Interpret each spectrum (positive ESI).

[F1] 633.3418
89.062 4, 133.086 11, 149.059 3, 177.111 3, 247.204 3, 291.231 4 C19H31O2+, 319.190 3, 319.224 7 C18H32NaO3+, 337.105 100, 338.108 29, 341.210 3, 353.201 2, 371.208 5, 617.432 6, 629.714 4, 629.896 3, 630.405 5, 631.413 4.
Annotation: Tentative composition C36H50NaO8+. Retention time: 6.3 min.

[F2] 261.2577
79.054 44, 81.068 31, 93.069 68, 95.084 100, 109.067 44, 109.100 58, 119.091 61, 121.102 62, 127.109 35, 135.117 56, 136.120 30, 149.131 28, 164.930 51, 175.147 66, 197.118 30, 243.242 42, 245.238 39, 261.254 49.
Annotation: Tentative composition C19H33+. Retention time: 7.2 min.

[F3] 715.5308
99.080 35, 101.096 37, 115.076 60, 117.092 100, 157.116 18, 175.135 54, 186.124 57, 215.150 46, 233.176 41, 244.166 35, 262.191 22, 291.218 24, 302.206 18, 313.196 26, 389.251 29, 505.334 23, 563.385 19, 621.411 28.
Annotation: By mass alone: 117.092 C6H13O2+, 115.076 C6H11O2+, 101.096 C6H13O+. Retention time: 8.3 min.

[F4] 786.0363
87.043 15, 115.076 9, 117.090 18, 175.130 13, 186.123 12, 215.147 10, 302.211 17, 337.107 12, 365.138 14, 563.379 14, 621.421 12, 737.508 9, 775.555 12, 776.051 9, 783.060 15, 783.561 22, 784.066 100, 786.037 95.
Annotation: By mass alone: 87.043 C4H7O2+. Retention time: 8.6 min.

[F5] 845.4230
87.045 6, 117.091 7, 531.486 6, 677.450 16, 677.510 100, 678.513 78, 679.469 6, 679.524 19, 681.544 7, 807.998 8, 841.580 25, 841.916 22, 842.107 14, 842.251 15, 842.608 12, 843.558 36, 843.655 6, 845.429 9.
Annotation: By mass alone: 117.091 C6H13O2+, 87.045 C4H7O2+. Retention time: 9.7 min.

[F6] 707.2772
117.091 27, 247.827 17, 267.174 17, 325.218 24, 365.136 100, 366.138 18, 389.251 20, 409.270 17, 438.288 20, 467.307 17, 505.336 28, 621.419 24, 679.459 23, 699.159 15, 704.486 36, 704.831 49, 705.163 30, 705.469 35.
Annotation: By mass alone: 117.091 C6H13O2+. Retention time: 10.7 min.

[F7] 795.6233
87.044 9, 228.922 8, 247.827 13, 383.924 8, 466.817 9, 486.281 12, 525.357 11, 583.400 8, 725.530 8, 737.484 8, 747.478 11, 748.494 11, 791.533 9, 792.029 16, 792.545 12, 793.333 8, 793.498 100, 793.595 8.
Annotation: By mass alone: 87.044 C4H7O2+. Retention time: 10.7 min.

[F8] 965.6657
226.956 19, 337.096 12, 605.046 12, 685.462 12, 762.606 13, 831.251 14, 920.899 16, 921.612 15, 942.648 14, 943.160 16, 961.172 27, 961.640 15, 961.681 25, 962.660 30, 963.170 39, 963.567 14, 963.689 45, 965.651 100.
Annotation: No confident match or formula. Retention time: 10.7 min.

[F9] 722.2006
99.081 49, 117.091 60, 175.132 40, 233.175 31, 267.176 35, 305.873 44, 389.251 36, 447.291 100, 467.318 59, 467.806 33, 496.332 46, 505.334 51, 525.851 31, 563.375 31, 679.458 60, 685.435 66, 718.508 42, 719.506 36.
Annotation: By mass alone: 117.091 C6H13O2+, 99.081 C6H11O+. Retention time: 10.9 min.

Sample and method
Source: Homo sapiens
Mass spectrometer: maXis
Material: feces
Study: Danone fermentation study
